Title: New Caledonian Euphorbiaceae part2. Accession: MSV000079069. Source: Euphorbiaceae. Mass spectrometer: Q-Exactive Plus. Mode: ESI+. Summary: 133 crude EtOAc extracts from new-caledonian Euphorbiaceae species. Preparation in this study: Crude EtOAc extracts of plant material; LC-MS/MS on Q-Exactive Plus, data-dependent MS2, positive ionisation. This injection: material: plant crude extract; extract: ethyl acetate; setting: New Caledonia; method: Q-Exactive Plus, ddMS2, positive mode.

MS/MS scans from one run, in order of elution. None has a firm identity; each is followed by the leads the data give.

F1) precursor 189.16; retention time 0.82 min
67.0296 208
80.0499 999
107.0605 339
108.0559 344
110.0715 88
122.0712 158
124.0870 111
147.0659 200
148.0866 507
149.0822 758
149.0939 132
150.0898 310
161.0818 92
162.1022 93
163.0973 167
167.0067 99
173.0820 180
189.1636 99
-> No confident match or formula.

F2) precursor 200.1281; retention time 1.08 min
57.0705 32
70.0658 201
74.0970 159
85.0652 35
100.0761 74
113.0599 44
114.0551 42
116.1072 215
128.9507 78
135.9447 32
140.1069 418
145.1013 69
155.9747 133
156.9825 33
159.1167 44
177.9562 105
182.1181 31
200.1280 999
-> By mass alone: 140.1069 C8H14NO+, 116.1072 C6H14NO+, 114.0551 C5H8NO2+, 113.0599 C6H9O2+, 100.0761 C5H10NO+, 85.0652 C5H9O+, 74.0970 C4H12N+.

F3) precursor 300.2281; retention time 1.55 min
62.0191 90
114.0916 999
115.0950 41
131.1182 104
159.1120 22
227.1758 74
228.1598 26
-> By mass alone: 131.1182 C6H15N2O+, 114.0916 C6H12NO+.

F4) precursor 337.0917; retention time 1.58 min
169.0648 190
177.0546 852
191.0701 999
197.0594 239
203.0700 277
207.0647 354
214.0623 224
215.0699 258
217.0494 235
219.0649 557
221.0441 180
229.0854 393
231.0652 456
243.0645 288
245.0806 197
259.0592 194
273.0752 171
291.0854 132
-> Not annotated.

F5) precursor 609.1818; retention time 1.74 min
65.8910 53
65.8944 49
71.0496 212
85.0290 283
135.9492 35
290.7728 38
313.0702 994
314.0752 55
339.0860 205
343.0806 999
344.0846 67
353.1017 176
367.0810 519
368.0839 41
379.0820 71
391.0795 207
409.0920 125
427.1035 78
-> By mass alone: 85.0290 C4H5O2+, 71.0496 C4H7O+.

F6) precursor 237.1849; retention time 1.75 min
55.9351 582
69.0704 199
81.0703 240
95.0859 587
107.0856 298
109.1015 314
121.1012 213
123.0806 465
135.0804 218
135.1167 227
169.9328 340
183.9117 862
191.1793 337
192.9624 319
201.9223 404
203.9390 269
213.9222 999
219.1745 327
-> By mass alone: 135.0804 C9H11O+, 123.0806 C8H11O+, 109.1015 C8H13+, 107.0856 C8H11+, 95.0859 C7H11+, 81.0703 C6H9+, 69.0704 C5H9+.

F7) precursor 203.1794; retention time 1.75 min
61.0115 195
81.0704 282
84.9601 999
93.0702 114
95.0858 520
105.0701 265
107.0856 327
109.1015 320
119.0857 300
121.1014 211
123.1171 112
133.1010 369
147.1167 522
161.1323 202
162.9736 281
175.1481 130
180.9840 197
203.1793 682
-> By mass alone: 161.1323 C12H17+, 147.1167 C11H15+, 123.1171 C9H15+, 119.0857 C9H11+, 109.1015 C8H13+, 107.0856 C8H11+, 105.0701 C8H9+, 95.0858 C7H11+, 93.0702 C7H9+, 81.0704 C6H9+.

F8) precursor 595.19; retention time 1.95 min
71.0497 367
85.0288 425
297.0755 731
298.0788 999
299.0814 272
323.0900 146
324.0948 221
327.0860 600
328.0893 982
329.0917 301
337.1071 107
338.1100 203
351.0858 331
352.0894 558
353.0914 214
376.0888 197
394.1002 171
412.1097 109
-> By mass alone: 85.0288 C4H5O2+, 71.0497 C4H7O+.

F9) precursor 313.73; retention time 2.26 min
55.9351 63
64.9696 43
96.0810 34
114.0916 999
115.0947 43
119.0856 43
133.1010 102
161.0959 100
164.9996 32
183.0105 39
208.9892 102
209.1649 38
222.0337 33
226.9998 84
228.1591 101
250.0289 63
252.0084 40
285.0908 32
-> Unknown.

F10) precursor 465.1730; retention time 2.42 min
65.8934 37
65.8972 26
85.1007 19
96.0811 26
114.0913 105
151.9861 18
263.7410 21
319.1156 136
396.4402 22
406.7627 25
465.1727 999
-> By mass alone: 114.0913 C6H12NO+, 96.0811 C6H10N+.

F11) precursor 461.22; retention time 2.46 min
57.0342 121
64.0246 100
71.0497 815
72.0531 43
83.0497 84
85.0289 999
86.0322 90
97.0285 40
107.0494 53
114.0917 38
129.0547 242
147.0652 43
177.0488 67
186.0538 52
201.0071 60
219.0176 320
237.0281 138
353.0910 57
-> Best ion formula, uncertain: C21H34NO10+. The selected precursor is its M+1 isotope peak. Estimated probability 0.77.

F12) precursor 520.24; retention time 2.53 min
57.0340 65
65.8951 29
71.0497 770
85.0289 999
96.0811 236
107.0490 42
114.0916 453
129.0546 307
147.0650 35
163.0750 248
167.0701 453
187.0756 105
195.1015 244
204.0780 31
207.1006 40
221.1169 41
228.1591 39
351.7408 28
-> By mass alone: 129.0546 C6H9O3+, 114.0916 C6H12NO+, 96.0811 C6H10N+, 85.0289 C4H5O2+, 71.0497 C4H7O+, 57.0340 C3H5O+.

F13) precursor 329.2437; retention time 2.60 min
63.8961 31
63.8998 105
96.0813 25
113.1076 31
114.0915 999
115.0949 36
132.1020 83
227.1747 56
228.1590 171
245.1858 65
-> By mass alone: 132.1020 C6H14NO2+, 114.0915 C6H12NO+.

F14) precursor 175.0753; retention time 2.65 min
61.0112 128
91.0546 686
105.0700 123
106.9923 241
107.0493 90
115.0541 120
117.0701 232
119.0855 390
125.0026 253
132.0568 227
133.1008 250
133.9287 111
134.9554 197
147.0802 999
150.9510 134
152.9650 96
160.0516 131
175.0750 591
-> By mass alone: 119.0855 C9H11+, 117.0701 C9H9+, 115.0541 C9H7+, 107.0493 C7H7O+, 105.0700 C8H9+, 91.0546 C7H7+.

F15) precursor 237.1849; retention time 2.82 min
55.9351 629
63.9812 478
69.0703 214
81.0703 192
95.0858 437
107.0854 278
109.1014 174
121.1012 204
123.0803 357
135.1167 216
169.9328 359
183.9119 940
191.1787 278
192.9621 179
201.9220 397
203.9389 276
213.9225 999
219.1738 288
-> By mass alone: 123.0803 C8H11O+, 109.1014 C8H13+, 107.0854 C8H11+, 95.0858 C7H11+, 81.0703 C6H9+, 69.0703 C5H9+.

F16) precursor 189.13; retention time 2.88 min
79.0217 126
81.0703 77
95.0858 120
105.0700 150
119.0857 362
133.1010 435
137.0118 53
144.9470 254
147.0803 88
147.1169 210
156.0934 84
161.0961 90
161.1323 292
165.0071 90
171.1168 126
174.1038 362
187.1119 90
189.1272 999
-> Not annotated.

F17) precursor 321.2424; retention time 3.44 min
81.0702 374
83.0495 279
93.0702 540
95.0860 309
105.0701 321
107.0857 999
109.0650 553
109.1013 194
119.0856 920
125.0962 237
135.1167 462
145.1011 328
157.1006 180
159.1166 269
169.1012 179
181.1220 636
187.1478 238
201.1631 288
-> By mass alone: 145.1011 C11H13+, 125.0962 C8H13O+, 119.0856 C9H11+, 109.1013 C8H13+, 109.0650 C7H9O+, 107.0857 C8H11+, 105.0701 C8H9+, 95.0860 C7H11+, 93.0702 C7H9+, 83.0495 C5H7O+, 81.0702 C6H9+.

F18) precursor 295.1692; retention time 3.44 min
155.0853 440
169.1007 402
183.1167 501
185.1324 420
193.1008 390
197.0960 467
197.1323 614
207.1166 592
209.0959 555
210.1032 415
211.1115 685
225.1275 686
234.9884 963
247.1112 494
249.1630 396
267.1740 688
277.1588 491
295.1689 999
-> Unknown.

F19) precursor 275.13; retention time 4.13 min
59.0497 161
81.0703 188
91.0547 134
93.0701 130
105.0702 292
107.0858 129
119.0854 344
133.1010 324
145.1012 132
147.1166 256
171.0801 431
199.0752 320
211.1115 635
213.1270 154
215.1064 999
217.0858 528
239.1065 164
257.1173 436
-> Probably not a sample metabolite as such: calcium adduct ion, CaC13H24O2Na+. Estimated probability 0.61.

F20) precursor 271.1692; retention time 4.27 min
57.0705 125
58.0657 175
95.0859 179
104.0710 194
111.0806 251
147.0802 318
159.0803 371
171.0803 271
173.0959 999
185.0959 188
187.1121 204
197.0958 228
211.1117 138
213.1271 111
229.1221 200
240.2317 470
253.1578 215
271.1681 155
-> By mass alone: 173.0959 C12H13O+, 171.0803 C12H11O+, 159.0803 C11H11O+, 111.0806 C7H11O+, 95.0859 C7H11+.

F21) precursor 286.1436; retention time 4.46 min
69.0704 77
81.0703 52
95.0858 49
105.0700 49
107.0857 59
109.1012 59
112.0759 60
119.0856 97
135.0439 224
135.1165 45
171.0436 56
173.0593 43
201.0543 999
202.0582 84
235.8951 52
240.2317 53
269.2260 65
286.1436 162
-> By mass alone: 119.0856 C9H11+, 112.0759 C6H10NO+, 109.1012 C8H13+, 107.0857 C8H11+, 81.0703 C6H9+, 69.0704 C5H9+.

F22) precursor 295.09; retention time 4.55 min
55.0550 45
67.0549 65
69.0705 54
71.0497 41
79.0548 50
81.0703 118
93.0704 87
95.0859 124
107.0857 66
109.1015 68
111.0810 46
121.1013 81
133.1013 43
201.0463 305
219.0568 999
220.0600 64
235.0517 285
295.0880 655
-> By mass alone: 95.0859 C7H11+, 93.0704 C7H9+, 81.0703 C6H9+.

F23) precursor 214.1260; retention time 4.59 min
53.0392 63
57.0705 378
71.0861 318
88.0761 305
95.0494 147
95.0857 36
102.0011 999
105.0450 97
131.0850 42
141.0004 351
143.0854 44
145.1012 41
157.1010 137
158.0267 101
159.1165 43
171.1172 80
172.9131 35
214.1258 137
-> By mass alone: 95.0494 C6H7O+, 88.0761 C4H10NO+, 71.0861 C5H11+.

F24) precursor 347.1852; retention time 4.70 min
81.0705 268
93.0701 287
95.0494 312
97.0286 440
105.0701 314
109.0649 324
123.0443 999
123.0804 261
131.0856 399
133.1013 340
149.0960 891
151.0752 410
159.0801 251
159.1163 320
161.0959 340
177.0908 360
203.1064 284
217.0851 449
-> By mass alone: 149.0960 C10H13O+, 131.0856 C10H11+, 123.0804 C8H11O+, 123.0443 C7H7O2+, 109.0649 C7H9O+, 105.0701 C8H9+, 97.0286 C5H5O2+, 95.0494 C6H7O+, 93.0701 C7H9+, 81.0705 C6H9+.

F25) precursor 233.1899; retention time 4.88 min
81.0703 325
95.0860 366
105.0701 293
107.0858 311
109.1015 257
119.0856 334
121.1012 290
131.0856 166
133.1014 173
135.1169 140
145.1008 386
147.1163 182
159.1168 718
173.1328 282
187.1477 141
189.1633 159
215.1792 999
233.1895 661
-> By mass alone: 173.1328 C13H17+, 159.1168 C12H15+, 131.0856 C10H11+, 119.0856 C9H11+, 109.1015 C8H13+, 107.0858 C8H11+, 105.0701 C8H9+, 95.0860 C7H11+, 81.0703 C6H9+.
